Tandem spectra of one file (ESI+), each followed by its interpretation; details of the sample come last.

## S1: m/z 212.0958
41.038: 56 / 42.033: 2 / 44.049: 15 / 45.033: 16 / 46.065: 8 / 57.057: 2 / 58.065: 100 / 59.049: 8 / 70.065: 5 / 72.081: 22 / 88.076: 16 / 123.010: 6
[M]+ of C7H18NO4S, probably C[N+](C)(CCO)CCCS(=O)(=O)[O-]. Class: Organic sulfonic acids and derivatives. Confidence 0.81. tR 20.0 min.
Chance of each structure for C7H17NO4S [M]+: C[N+](C)(CCO)CCCS(=O)(=O)[O-], p=0.81; other, p=0.19
Fragment ions: 123.010 C3H7O3S+ (C4H11NO lost); 88.076 C4H10NO+; 72.081 C4H10N+; 70.065 C4H8N+; 59.049 C3H7O+; 58.065 C3H8N+ dimethyliminium; 46.065 C2H8N+; 45.033 C2H5O+; 44.049 C2H6N+; 41.038 C3H5+

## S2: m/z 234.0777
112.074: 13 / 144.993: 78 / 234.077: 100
C7H17NNaO4S+; most likely C7H17NO4S as [M+Na]+. No structure assigned. Class: Organic sulfonic acids and derivatives. Confidence 0.87. tR 19.5 min.
Chance of each structure for C7H17NO4S [M+Na]+: C[N+](C)(CCO)CCCS(=O)(=O)[O-], p=0.50; other, p=0.50
Fragment ions: 234.077 precursor; 144.993 C3H6NaO3S+ (C4H11NO lost); 112.074 C4H11NNaO+

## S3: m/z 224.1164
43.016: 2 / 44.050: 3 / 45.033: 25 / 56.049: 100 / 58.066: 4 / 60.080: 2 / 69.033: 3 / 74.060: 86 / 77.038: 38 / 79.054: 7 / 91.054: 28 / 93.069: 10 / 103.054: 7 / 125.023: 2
By mass alone: 103.054 C8H7+, 93.069 C7H9+, 91.054 C7H7+, 79.054 C6H7+, 77.038 C6H5+, 74.060 C3H8NO+, 56.049 C3H6N+, 45.033 C2H5O+. Possible markers: 91.054 (benzyl or tropylium). Formula: undetermined. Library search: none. tR 19.6 min.

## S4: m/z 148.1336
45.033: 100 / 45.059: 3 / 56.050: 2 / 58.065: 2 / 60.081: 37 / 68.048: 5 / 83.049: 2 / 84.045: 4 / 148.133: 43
[M]+ of C7H18NO2; best candidate, uncertain: 2-(2-hydroxyethoxy)ethyl-trimethylazanium, C[N+](C)(C)CCOCCO. Class: Organonitrogen compounds. Confidence 0.67. tR 19.6 min.
Chance of each structure for C7H18NO2 [M]+: 2-(2-hydroxyethoxy)ethyl-trimethylazanium, C[N+](C)(C)CCOCCO, p=0.67; other, p=0.33
Fragment ions: 148.133 precursor; 60.081 C3H10N+ (C4H8O2 lost); 45.033 C2H5O+

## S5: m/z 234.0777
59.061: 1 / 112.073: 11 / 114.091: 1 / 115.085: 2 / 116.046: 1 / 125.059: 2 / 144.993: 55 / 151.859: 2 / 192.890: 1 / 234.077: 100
C7H17NNaO4S+; most likely C7H17NO4S as [M+Na]+. No structure assigned. Class: Organic sulfonic acids and derivatives. Confidence 0.86. tR 20.0 min.
Chance of each structure for C7H17NO4S [M+Na]+: C[N+](C)(CCO)CCCS(=O)(=O)[O-], p=0.50; other, p=0.50
Fragment ions: 234.077 precursor; 144.993 C3H6NaO3S+ (C4H11NO lost); 112.073 C4H11NNaO+

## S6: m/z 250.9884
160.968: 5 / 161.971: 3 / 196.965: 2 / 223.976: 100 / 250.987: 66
Reads as inorganic or metal-containing ion. Confidence 0.80. tR 20.0 min.

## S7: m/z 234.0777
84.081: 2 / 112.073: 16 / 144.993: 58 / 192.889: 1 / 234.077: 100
C7H17NNaO4S+; most likely C7H17NO4S as [M+Na]+. No structure assigned. Class: Organic sulfonic acids and derivatives. Confidence 0.87. tR 20.5 min.
Chance of each structure for C7H17NO4S [M+Na]+: C[N+](C)(CCO)CCCS(=O)(=O)[O-], p=0.51; other, p=0.49
Fragment ions: 234.077 precursor; 144.993 C3H6NaO3S+ (C4H11NO lost); 112.073 C4H11NNaO+

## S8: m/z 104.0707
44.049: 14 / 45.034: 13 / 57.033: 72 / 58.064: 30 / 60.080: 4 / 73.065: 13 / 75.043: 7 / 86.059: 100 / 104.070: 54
[M+H]+ of C4H9NO2; a weak lead is 3-aminoisobutanoic acid, CC(CN)C(=O)O or something close to it. Confidence 0.68. tR 19.7 min.
Chance of each structure for C4H9NO2 [M+H]+: 3-aminoisobutanoic acid, CC(CN)C(=O)O, p=0.39; other, p=0.61
Fragment ions: 104.070 precursor; 86.059 C4H8NO+ (H2O lost); 75.043 C3H7O2+ (CH3N lost); 58.064 C3H8N+ (CH2O2 lost); 57.033 C3H5O+ (CH5NO lost); 45.034 C2H5O+ (C2H5NO lost); 44.049 C2H6N+ (C2H4O2 lost)

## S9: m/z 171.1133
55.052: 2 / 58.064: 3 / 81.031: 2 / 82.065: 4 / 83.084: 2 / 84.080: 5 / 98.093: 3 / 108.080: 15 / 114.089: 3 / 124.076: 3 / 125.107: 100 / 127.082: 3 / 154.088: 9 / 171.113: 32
C8H15N2O2+; most likely C8H14N2O2 as [M+H]+. No structure assigned. Class: Carboxylic acids and derivatives. Confidence 0.88. tR 20.4 min.
Fragment ions: 171.113 precursor; 125.107 C7H13N2+ (CH2O2 lost); 108.080 C7H10N+ (CH5NO2 lost); 84.080 C5H10N+ (C3H5NO2 lost); 82.065 C5H8N+ (C3H7NO2 lost)

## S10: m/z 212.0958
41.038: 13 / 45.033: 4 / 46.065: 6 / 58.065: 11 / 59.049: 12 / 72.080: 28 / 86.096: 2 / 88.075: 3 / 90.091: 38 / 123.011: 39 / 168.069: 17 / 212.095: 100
Ion formula C7H18NO4S+; adduct and structure open. Class: Organic sulfonic acids and derivatives. Confidence 1.00. tR 20.4 min.
Chance of each structure for C7H17NO4S [M+H]+: C[N+](C)(CCO)CCCS(=O)(=O)[O-], p=0.30; other, p=0.70
Fragment ions: 212.095 precursor; 168.069 C5H14NO3S+ (C2H4O lost); 123.011 C3H7O3S+ (C4H11NO lost); 90.091 C4H12NO+; 88.075 C4H10NO+; 72.080 C4H10N+; 59.049 C3H7O+; 58.065 C3H8N+; 46.065 C2H8N+; 45.033 C2H5O+; 41.038 C3H5+

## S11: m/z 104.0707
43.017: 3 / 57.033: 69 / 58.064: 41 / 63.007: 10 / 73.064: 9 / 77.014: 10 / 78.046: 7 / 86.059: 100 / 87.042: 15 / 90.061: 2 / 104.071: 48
[M+H]+ of C4H9NO2; a weak lead is 3-aminoisobutanoic acid, CC(CN)C(=O)O or something close to it. Confidence 0.68. tR 20.2 min.
Chance of each structure for C4H9NO2 [M+H]+: 3-aminoisobutanoic acid, CC(CN)C(=O)O, p=0.39; other, p=0.61
Fragment ions: 104.071 precursor; 86.059 C4H8NO+ (H2O lost); 58.064 C3H8N+ (CH2O2 lost); 57.033 C3H5O+ (CH5NO lost)

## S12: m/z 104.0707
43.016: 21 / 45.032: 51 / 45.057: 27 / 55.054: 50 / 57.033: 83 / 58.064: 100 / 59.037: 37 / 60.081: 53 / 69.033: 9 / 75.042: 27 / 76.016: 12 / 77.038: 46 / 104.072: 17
C4H10NO2+; most likely C4H9NO2 as [M+H]+. No structure assigned. tR 19.2 min.

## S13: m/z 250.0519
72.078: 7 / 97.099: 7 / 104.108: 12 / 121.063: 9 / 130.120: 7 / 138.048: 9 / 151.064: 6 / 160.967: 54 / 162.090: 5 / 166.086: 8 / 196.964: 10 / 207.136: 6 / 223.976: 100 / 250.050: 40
Reads as inorganic or metal-containing ion. This scan alone may not settle the call. Confidence 0.78. tR 20.1 min.

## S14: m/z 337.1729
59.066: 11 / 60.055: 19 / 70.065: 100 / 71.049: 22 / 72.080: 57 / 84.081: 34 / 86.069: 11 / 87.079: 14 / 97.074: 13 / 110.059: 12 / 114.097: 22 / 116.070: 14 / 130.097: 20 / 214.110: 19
C12H25N4O7+; most likely C12H24N4O7 as [M+H]+. No structure assigned. This scan alone may not settle the call. Confidence 0.93. tR 20.4 min.
Chance of each structure for C12H24N4O7 [M+H]+: N2-Fructopyranosylarginine, N=C(N)NCCCC(NCC1(O)OCC(O)C(O)C1O)C(=O)O, p=0.20; NC(N)=NCCCC(NCC(=O)C(O)C(O)C(O)CO)C(=O)O, p=0.08; NC(N)=NCCCC(NC1C(O)OC(CO)C(O)C1O)C(=O)O, p=0.04; other, p=0.68
Fragment ions: 130.097 C5H12N3O+; 116.070 C5H10NO2+; 84.081 C5H10N+; 72.080 C4H10N+; 71.049 C4H7O+; 70.065 C4H8N+

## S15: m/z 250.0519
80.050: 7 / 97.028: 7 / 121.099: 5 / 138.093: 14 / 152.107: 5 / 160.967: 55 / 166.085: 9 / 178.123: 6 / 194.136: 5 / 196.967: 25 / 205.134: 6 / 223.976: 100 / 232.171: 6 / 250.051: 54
Reads as inorganic or metal-containing ion. This scan alone may not settle the call. Confidence 0.78. tR 19.6 min.

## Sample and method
Sample origin: Mus musculus
Acquired on: Agilent 6545 series quadrupole
Time: day 5
Mouse group: A
Strain: C57BL/6
Material: feces
Dataset: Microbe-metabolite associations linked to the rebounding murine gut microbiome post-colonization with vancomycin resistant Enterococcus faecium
